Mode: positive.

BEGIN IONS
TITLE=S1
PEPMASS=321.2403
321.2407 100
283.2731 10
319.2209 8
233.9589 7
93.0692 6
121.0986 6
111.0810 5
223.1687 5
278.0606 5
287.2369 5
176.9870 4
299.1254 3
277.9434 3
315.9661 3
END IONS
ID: Composition C20H33O3+; not identified further. This scan alone may not settle the call. Retention 286 s.

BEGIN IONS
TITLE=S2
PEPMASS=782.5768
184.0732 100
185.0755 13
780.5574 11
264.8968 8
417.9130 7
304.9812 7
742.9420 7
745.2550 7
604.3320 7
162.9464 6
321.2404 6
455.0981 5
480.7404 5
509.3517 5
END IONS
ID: A weak lead: PC 36:4, C44H80NO8P, [M+H]+. Retention 286 s.

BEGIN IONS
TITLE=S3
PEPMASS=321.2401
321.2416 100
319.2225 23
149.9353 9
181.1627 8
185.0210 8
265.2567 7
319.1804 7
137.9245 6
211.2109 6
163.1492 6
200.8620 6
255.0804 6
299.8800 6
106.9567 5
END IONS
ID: Ion formula probably C20H33O3+. This scan alone may not settle the call. Retention 288 s.

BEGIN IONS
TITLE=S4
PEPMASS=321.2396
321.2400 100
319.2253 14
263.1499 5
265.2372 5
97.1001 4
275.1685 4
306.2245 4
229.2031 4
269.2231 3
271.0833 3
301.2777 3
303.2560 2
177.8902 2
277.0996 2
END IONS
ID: Ion formula probably C20H33O3+. This scan alone may not settle the call. Retention 289 s.

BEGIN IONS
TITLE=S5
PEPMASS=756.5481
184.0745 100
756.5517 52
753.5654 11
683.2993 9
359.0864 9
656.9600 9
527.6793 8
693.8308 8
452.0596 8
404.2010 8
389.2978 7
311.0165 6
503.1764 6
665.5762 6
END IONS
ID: Ion formula probably C42H79NO8P+. Retention 292 s.

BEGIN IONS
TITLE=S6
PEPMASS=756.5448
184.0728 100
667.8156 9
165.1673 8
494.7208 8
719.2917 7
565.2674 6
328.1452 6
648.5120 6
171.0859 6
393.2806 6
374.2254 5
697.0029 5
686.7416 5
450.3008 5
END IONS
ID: A weak lead: PC 34:3, C42H78NO8P, [M+H]+. This scan alone may not settle the call. Retention 299 s.

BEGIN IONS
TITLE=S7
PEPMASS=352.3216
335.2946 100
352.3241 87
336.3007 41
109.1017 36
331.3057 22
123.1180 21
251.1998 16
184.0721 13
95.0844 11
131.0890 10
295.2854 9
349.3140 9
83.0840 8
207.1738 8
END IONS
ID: Fragment formulas: 335.2946 C22H39O2+, 109.1017 C8H13+. Ion formula probably C22H42NO2+. Retention 303 s.

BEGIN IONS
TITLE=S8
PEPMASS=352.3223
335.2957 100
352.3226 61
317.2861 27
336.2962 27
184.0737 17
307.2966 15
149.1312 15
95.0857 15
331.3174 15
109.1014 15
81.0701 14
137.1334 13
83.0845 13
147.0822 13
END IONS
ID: Ion formula probably C22H42NO2+. Retention 305 s.

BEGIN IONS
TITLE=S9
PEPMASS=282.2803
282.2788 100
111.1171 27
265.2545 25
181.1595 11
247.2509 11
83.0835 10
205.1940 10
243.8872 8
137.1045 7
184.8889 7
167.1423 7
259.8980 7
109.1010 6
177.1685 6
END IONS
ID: Ion C18H36NO+, likely [M+H]+ of C18H35NO; structure open. Retention 314 s.

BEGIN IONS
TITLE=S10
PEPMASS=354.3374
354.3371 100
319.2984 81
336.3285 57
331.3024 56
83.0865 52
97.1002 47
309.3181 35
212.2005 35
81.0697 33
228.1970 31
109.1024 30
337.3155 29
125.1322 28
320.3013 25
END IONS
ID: Assigned ions: 336.3285 C22H42NO+, 319.2984 C22H39O+. Ion C22H44NO2+, likely [M+H]+ of C22H43NO2; structure open. Retention 316 s.

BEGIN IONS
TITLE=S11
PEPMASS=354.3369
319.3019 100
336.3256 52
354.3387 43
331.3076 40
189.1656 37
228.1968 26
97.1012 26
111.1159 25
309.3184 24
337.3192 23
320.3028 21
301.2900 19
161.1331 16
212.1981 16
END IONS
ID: Ion formula probably C22H44NO2+. Retention 317 s.
Possible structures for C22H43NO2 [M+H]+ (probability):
22-aminodocos-13-enoic acid, NCCCCCCCCC=CCCCCCCCCCCCC(=O)O, p=5%
not listed, p=95%

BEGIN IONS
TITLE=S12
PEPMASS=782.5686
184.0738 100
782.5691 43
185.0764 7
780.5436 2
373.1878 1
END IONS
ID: Ion C44H81NO8P+, likely [M+H]+ of C44H80NO8P; structure open. Retention 317 s.

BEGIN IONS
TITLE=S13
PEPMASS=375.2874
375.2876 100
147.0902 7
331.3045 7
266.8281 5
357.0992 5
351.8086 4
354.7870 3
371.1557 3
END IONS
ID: Ion formula probably C22H40NaO3+. Another ion of the same compound would help confirm this. Retention 320 s.

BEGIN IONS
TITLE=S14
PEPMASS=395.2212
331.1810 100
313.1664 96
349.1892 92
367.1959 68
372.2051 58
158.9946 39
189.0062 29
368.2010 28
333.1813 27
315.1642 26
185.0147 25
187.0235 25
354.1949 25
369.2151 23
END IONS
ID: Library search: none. Formula candidates: C17H35N2O6S+ (83% of fragment height). Retention 325 s.

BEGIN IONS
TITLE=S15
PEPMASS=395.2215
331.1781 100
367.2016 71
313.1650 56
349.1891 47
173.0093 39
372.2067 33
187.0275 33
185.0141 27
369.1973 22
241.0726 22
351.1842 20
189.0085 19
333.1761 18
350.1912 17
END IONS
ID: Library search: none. Formula candidates: C17H35N2O6S+ (87% of fragment height). Retention 325 s.

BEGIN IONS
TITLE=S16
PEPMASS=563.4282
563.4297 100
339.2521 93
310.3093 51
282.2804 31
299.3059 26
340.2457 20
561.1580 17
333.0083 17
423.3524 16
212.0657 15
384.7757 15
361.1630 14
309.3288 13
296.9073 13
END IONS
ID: Ion formula probably C32H60NaO6+. This scan alone may not settle the call. Retention 329 s.

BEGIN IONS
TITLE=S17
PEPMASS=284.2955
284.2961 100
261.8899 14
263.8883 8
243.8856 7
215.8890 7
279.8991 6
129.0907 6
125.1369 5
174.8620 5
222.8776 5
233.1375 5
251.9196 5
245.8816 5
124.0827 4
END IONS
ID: Ion formula probably C18H38NO+. This scan alone may not settle the call. Retention 331 s.

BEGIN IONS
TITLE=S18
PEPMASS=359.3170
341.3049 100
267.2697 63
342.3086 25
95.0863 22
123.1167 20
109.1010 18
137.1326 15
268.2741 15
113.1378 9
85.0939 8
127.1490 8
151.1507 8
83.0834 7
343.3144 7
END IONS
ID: Probably MG 18:0, C21H42O4, as [M+H]+. Retention 332 s.

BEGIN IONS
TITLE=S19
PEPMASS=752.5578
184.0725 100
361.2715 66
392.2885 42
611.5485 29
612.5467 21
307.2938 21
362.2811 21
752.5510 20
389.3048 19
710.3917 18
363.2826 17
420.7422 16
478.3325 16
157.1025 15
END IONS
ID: Main product ions: 392.2885 C20H43NO4P+, 361.2715 C23H37O3+, 184.0725 C5H15NO4P+. Ion formula probably C43H79NO7P+. Retention 339 s.

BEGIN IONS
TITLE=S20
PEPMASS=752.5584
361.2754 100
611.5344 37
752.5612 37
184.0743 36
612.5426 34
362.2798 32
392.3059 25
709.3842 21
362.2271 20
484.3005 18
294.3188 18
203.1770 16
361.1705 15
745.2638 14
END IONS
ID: Main product ions: 612.5426 C37H75NO3P+, 361.2754 C23H37O3+, 294.3188 C20H40N+, 203.1770 C15H23+. Ion formula probably C43H79NO7P+. Class: Glycerophospholipids. Retention 343 s.

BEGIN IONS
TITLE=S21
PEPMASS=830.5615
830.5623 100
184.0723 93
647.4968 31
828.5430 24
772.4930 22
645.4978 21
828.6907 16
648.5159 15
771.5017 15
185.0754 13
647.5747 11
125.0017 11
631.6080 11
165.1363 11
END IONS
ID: Ion formula probably C46H82NNaO8P+. This scan alone may not settle the call. Retention 343 s.

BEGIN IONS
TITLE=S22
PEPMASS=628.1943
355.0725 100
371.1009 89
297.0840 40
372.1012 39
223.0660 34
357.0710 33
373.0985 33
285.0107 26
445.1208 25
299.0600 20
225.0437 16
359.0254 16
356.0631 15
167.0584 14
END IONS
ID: Reads as siloxane background ion. Retention 343 s.

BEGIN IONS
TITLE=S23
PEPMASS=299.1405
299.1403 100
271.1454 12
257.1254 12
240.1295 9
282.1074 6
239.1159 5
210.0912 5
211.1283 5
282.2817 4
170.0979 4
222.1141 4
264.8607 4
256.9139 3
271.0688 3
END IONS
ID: Ion formula probably C17H19N2O3+. This scan alone may not settle the call. Retention 345 s.

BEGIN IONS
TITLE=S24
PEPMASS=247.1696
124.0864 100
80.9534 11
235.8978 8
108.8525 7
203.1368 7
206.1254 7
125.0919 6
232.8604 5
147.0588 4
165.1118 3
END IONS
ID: Composition C12H19N6+; not identified further. This scan alone may not settle the call. Retention 349 s.

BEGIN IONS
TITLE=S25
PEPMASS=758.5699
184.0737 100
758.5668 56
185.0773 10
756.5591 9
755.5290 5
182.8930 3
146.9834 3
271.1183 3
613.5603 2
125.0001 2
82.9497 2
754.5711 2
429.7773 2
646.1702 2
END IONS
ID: Ion C42H81NO8P+, likely [M+H]+ of C42H80NO8P; structure open. Class: Glycerophospholipids. Retention 350 s.

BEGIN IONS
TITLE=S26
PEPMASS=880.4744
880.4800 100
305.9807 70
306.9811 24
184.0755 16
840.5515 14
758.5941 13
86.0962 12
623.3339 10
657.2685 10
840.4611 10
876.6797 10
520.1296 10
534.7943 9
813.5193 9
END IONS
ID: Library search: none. No confident formula. By mass alone: 86.0962 C5H12N+. Retention 359 s.

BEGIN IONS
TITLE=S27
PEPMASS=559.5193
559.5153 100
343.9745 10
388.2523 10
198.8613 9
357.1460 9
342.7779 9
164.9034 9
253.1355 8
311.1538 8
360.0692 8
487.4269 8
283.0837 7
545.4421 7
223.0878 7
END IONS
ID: Ion formula probably C34H68N2NaO2+. Another ion of the same compound would help confirm this. Retention 359 s.

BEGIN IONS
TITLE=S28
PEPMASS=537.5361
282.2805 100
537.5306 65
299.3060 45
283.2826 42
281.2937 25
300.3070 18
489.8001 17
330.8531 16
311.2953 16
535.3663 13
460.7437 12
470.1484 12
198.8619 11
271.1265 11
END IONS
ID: Peaks explained: 299.3060 C18H39N2O+, 282.2805 C18H36NO+, 281.2937 C18H37N2+. Ion formula probably C34H69N2O2+. Retention 359 s.

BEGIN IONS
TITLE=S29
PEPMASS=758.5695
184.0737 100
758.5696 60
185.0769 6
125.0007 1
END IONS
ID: A weak lead: PC 34:2, C42H80NO8P, [M+H]+. Retention 360 s.

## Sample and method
Source: Homo sapiens
Mass spectrometer: maXis
Preparation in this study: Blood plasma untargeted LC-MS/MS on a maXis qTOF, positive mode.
Method: LC-MS/MS positive mode maXis
Material: blood plasma
Time: 005 min after dosing
Treatment: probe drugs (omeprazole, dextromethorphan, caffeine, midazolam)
Clinical group: before antibiotics
Data set: INN - Drug Metabolism Blood
Repository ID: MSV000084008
